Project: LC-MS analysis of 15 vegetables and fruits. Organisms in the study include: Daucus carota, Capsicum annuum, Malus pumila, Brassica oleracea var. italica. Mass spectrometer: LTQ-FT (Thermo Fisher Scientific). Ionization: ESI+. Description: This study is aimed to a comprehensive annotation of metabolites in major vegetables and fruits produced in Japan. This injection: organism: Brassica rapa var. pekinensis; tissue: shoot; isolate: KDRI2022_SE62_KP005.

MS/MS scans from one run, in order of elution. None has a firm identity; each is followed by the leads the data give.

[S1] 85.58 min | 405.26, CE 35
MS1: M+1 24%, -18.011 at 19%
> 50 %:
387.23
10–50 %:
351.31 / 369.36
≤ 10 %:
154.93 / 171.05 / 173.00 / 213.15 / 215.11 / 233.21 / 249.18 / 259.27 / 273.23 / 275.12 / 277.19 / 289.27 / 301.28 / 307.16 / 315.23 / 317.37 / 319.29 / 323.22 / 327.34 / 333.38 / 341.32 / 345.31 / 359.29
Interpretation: Ion formula probably C24H37O5+. The call may need more than this one scan.

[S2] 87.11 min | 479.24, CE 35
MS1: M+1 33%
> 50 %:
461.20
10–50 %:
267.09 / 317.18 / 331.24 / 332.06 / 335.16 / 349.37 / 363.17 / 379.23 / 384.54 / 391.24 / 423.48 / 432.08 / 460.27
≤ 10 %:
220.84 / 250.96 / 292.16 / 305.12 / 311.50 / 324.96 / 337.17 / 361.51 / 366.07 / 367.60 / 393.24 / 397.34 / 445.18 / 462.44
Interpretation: Ion formula probably C20H41NaO9P+. The call may need more than this one scan.

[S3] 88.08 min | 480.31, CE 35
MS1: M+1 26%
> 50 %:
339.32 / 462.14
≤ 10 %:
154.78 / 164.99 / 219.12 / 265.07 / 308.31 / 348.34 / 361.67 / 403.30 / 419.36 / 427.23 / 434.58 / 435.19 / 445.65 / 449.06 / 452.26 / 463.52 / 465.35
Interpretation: Ion formula probably C23H47NO7P+. The call may need more than this one scan.

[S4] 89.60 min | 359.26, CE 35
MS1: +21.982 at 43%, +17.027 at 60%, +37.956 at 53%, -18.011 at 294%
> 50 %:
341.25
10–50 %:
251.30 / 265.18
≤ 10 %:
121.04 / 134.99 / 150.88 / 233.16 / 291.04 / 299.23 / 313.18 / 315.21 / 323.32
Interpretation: Ion formula probably C23H35O3+. The call may need more than this one scan. (p = 0.70)

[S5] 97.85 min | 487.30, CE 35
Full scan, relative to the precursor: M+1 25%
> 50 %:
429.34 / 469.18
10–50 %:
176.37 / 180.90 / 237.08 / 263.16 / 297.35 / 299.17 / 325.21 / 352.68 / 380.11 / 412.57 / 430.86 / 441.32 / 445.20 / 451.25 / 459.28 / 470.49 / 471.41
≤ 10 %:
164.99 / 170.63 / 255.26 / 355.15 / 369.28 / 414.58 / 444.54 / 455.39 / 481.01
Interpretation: Ion formula probably C27H44NaO6+. The call may need more than this one scan.

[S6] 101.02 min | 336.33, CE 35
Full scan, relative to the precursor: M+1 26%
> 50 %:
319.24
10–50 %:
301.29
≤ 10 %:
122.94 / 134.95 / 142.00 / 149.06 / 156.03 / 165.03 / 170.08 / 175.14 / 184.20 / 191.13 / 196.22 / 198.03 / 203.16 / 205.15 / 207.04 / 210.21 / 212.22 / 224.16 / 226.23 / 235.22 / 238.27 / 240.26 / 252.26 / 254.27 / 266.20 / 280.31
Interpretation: Ion formula probably C22H42NO+. The call may need more than this one scan.

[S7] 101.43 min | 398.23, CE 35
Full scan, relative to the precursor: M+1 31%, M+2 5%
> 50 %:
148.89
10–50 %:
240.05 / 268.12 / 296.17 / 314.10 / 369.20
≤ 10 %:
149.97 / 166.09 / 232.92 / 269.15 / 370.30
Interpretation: Ion formula probably C24H32NO4+. The call may need more than this one scan.

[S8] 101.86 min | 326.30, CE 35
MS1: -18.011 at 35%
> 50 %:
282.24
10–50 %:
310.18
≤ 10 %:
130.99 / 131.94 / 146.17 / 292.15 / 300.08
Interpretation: Ion formula probably C20H40NO2+. The call may need more than this one scan. (p = 0.67)

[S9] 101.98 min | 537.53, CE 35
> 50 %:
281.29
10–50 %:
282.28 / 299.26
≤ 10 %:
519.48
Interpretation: Ion formula probably C34H69N2O2+. The call may need more than this one scan.
